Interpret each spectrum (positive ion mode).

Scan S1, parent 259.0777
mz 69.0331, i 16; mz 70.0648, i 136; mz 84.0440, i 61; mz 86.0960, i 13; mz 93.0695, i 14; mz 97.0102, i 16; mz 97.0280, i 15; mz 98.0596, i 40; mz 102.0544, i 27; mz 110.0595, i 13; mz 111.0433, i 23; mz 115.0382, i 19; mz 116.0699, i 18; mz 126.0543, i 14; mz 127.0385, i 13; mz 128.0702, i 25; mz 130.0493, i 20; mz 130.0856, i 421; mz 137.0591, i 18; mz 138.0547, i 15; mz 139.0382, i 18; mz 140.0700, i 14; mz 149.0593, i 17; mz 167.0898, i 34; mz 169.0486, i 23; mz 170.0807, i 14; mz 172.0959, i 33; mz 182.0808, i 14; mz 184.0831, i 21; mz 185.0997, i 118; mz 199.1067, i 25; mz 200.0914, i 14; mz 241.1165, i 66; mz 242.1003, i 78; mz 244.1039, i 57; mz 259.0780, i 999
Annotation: Small ions: 102.0544 C4H8NO2+. RT 100 s.

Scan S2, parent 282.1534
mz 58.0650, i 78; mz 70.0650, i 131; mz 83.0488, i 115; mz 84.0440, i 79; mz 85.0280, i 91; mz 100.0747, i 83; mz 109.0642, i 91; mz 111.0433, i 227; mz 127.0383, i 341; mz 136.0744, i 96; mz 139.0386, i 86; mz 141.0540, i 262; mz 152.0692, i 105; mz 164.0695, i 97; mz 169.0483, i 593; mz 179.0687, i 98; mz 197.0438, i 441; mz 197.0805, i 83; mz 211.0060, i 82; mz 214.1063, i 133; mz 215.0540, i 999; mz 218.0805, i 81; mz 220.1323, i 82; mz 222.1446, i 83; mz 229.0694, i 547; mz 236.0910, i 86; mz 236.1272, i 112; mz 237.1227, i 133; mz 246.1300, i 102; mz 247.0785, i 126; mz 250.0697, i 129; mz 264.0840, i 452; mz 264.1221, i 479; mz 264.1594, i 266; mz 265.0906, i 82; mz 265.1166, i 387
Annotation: Best ion formula, uncertain: C11H24NO7+. This ion alone may not settle the call. RT 102 s.

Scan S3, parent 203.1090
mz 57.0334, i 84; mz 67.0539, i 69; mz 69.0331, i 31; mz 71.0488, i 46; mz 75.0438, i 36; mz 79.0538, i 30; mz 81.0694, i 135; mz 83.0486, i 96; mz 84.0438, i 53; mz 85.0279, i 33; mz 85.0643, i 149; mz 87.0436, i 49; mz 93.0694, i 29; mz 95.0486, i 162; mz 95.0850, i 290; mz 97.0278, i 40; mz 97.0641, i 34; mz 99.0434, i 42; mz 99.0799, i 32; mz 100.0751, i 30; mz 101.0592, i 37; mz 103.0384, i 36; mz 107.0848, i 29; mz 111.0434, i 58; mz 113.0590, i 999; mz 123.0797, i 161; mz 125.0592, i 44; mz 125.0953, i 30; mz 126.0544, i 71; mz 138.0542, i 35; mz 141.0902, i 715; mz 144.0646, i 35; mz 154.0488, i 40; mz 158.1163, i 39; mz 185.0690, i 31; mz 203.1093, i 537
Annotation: Likely formula C10H19O2S ([M]+, ion C10H19O2S+). RT 102 s.
Peak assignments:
- 203.1093 C10H19O2S+ precursor
- 141.0902 C8H13O2+ (loss of C2H6S)
- 125.0592 C7H9O2+ (loss of C3H10S)
- 123.0797 C8H11O+ (loss of C2H8OS)
- 113.0590 C6H9O2+ (loss of C4H10S)
- 111.0434 C6H7O2+ (loss of C4H12S)
- 99.0434 C5H7O2+ (loss of C5H12S)
- 95.0850 C7H11+ (loss of C3H8O2S)
- 95.0486 C6H7O+ (loss of C4H12OS)
- 87.0436 C4H7O2+ (loss of C6H12S)
- 85.0643 C5H9O+ (loss of C5H10OS)
- 83.0486 C5H7O+ (loss of C5H12OS)
- 81.0694 C6H9+ (loss of C4H10O2S)
- 71.0488 C4H7O+ (loss of C6H12OS)
- 67.0539 C5H7+ (loss of C5H12O2S)
- 57.0334 C3H5O+ (loss of C7H14OS)

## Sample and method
Source given for the study: environmental samples
Method: laboratory 30
Material: algae extract 15% in marine DOM
Extract: PPL solid-phase extraction
Project: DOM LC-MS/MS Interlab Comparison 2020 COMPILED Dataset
